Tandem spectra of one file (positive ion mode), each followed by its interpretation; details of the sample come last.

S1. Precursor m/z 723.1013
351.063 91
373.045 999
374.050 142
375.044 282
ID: Tentative formulas, best first: C23H32O24P+ 0.12. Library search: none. Eluted at 4.1 min.

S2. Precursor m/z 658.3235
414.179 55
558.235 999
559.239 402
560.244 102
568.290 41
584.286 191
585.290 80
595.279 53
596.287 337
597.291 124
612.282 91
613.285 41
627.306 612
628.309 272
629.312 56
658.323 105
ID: Tentative formulas, best first: C35H48NO11+ 0.18. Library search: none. Eluted at 4.4 min.

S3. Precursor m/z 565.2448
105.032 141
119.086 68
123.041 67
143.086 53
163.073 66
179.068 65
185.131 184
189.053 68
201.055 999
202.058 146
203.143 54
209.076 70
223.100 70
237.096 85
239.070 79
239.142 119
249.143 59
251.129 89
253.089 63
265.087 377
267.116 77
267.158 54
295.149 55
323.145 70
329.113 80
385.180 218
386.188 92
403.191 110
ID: Tentatively Phenylpyropene A, CC(=O)OCC1(C)C(OC(C)=O)CCC2(C)C1CC(OC(C)=O)C1(C)Oc3cc(-c4ccccc4)oc(=O)c3C(O)C21 (C32H38O10, [M+H-H2O]+). Confidence 0.67. Eluted at 4.9 min.
Peak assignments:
119.086: C9H11+
143.086: C11H11+
185.131: C14H17+
201.055: C12H9O3+
203.143: C14H19O+
237.096: C9H17O7+
239.070: C15H11O3+
239.142: C17H19O+
251.129: C14H19O4+
265.087: C17H13O3+
267.116: C21H15+
267.158: C15H23O4+
295.149: C23H19+
323.145: C24H19O+
385.180: C26H25O3+
403.191: C26H27O4+
Candidates, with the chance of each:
Phenylpyropene A, CC(=O)OCC1(C)C(OC(C)=O)CCC2(C)C1CC(OC(C)=O)C1(C)Oc3cc(-c4ccccc4)oc(=O)c3C(O)C21 as [M+H-H2O]+ (0.67)
5-Olefin phenylpyropene A, CC(=O)OCC1(C)C(OC(C)=O)CCC2(C)C3=Cc4c(cc(-c5ccccc5)oc4=O)OC3(C)C(OC(C)=O)CC21 as [M+H]+ (0.13)
something else (0.20)

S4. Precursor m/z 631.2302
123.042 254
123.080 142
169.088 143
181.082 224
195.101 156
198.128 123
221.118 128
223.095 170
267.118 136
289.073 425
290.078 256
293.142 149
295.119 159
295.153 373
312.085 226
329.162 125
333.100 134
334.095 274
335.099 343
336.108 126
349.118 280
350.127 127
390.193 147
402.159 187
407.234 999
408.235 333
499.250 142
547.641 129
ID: Tentative composition C38H32N4NaO4+. Another ion of the same compound would help confirm this. Confidence 0.76. Eluted at 4.5 min.
Peak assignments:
123.080: C8H11O+
198.128: C14H16N+
221.118: C13H17O3+
267.118: C21H15+
290.078: C16H13NNaO3+
295.153: C15H20N4NaO+
334.095: C20H13N3NaO+
335.099: C17H16N2NaO4+
390.193: C25H25N3Na+

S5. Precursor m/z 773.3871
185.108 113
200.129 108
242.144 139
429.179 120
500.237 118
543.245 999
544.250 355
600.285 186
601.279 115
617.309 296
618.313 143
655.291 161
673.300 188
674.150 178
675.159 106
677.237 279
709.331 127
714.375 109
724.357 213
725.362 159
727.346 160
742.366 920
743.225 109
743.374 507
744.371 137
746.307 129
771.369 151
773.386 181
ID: Losses from the precursor: CH2O to 743.374, C2H6O to 727.346. No confident formula. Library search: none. Eluted at 4.1 min.

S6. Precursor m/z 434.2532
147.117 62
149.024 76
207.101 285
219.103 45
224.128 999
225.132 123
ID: Tentative composition C24H36NO6+. Confidence 0.53. Eluted at 4.9 min.
Peak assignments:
147.117: C11H15+
149.024: C8H5O3+
207.101: C12H15O3+
219.103: C13H15O3+
224.128: C12H18NO3+

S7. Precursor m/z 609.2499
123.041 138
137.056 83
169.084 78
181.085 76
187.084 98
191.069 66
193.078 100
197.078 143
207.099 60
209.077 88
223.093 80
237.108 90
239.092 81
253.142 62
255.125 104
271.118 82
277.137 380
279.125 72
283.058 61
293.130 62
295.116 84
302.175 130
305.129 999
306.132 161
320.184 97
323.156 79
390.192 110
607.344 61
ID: Tentative composition C38H33N4O4+. This scan alone may not settle the call. Confidence 0.79. Eluted at 4.5 min.
Peak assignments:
137.056: C3H9N2O4+
181.085: C10H13O3+
191.069: C11H11O3+
239.092: C13H11N4O+
255.125: C14H15N4O+
271.118: C14H15N4O2+
279.125: C16H15N4O+
305.129: C19H17N2O2+
323.156: C23H19N2+

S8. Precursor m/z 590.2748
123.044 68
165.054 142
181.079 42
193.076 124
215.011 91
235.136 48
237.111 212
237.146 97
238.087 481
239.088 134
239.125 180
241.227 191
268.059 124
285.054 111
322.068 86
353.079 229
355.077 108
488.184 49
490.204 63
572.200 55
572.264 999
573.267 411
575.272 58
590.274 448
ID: Losses from the precursor: H2O to 572.264. Tentative formulas, best first: C26H44N3O10S+ 0.18. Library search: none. Eluted at 4.0 min.

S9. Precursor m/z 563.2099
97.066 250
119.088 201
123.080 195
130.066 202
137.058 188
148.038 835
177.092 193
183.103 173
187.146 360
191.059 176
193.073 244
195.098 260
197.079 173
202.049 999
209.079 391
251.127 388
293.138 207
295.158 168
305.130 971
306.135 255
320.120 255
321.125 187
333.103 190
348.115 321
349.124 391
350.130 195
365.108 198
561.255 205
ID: Low-mass fragments fit 130.066 C9H8N+, 97.066 C6H9O+. No confident formula. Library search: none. Eluted at 4.4 min.

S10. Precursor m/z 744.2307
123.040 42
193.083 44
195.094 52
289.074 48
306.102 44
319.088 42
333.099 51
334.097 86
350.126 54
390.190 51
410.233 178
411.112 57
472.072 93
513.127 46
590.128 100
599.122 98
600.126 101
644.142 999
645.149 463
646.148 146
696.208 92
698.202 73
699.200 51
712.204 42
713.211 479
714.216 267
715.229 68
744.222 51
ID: Losses from the precursor: CH2O to 714.216. Tentative formulas, best first: C39H38NO14+ 0.13. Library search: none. Eluted at 4.2 min.

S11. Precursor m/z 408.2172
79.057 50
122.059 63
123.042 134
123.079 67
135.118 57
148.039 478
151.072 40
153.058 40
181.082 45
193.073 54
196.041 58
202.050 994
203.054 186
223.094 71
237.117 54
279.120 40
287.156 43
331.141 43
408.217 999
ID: Likely formula C25H29NO4 ([M+H]+, ion C25H30NO4+). Confidence 0.81. Eluted at 4.4 min.
Peak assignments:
122.059: C7H8NO+
123.079: C8H11O+
148.039: C8H6NO2+
202.050: C11H8NO3+
408.217: C25H30NO4+ (precursor)

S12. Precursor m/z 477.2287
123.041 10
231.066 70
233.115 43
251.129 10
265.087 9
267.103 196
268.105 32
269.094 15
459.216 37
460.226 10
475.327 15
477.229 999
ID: Losses from the precursor: H2O to 459.216. No confident formula. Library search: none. Eluted at 5.7 min.

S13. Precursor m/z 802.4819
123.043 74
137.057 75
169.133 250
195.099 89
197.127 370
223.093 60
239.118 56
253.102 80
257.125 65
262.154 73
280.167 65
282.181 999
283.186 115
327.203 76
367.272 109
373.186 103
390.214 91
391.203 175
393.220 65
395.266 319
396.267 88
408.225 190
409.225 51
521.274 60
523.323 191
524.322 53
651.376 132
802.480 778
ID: Tentative composition C39H64N9O9+. Confidence 0.50. Eluted at 5.1 min.
Peak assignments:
169.133: C9H17N2O+
239.118: C15H15N2O+
802.480: C39H64N9O9+ (precursor)

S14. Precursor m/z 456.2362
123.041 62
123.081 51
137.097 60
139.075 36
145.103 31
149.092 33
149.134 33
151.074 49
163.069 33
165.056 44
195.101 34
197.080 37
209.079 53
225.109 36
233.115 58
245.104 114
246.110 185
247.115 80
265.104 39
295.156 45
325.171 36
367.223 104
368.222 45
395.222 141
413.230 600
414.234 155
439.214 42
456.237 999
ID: Losses from the precursor: HNCO to 413.230. Low-mass fragments fit 149.134 C11H17+, 137.097 C9H13O+, 123.081 C8H11O+. No confident formula. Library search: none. Eluted at 4.9 min.

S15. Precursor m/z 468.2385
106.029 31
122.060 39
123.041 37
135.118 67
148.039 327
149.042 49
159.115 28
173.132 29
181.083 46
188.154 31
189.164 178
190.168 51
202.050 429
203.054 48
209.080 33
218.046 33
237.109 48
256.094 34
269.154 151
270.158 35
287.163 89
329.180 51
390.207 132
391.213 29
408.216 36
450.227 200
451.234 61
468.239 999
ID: Losses from the precursor: H2O to 450.227. Low-mass fragments fit 135.118 C10H15+. Tentative formulas, best first: C19H38N3O8S+ 0.24; C22H39NNaO6S+ 0.13. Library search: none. Eluted at 4.7 min.

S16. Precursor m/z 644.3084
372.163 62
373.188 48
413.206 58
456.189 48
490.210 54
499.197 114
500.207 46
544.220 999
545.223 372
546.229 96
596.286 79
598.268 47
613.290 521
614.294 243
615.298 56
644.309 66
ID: Tentative formulas, best first: C34H46NO11+ 0.15. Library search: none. Eluted at 4.3 min.

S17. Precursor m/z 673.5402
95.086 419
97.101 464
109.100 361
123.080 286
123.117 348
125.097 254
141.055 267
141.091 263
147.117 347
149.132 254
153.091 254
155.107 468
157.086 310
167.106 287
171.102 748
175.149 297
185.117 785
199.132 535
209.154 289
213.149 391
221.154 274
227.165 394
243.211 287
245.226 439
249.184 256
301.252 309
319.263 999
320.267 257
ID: Tentative composition C42H73O6+. Confidence 0.57. Eluted at 5.9 min.
Peak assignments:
95.086: C7H11+
97.101: C7H13+
109.100: C8H13+
123.080: C8H11O+
123.117: C9H15+
125.097: C8H13O+
141.055: C7H9O3+
141.091: C8H13O2+
147.117: C11H15+
149.132: C11H17+
153.091: C9H13O2+
155.107: C9H15O2+
157.086: C8H13O3+
167.106: C10H15O2+
171.102: C9H15O3+
175.149: C13H19+
185.117: C10H17O3+
199.132: C11H19O3+
209.154: C13H21O2+
213.149: C12H21O3+
221.154: C14H21O2+
227.165: C13H23O3+
243.211: C18H27+
245.226: C18H29+
249.184: C16H25O2+
301.252: C21H33O+
319.263: C21H35O2+

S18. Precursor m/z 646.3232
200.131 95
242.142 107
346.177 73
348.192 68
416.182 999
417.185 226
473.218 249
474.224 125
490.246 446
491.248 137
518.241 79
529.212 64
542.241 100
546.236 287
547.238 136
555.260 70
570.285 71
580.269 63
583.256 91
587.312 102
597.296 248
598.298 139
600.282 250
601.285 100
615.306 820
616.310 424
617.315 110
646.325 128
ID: Losses from the precursor: CH2O to 616.310, C2H6O to 600.282. No confident formula. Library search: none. Eluted at 4.2 min.

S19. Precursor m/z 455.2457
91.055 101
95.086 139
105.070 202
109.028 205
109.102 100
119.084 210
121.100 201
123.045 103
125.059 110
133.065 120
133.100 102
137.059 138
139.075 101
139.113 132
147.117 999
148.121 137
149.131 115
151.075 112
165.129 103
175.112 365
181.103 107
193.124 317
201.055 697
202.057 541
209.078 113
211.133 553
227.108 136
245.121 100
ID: Low-mass fragments fit 165.129 C11H17O+, 147.117 C11H15+, 139.113 C9H15O+, 109.102 C8H13+, 105.070 C8H9+, 95.086 C7H11+, 91.055 C7H7+. No confident formula. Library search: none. Eluted at 5.7 min.

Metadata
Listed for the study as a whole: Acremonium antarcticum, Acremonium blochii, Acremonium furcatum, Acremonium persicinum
Acquired on: impact HD
Preparation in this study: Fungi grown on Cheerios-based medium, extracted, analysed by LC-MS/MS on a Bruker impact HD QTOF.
Study design: Fungal isolates from a culture collection were grown on a Cheerios-based medium and profiled by LC-MS/MS for molecular networking. The runs include many fungal isolates, medium-only Cheerios controls, blanks and pooled QC.
Sample: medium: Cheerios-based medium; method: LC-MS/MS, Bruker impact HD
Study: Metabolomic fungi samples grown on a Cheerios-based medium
Tags: Metabolomic, fungi, Microbes, Cheerios
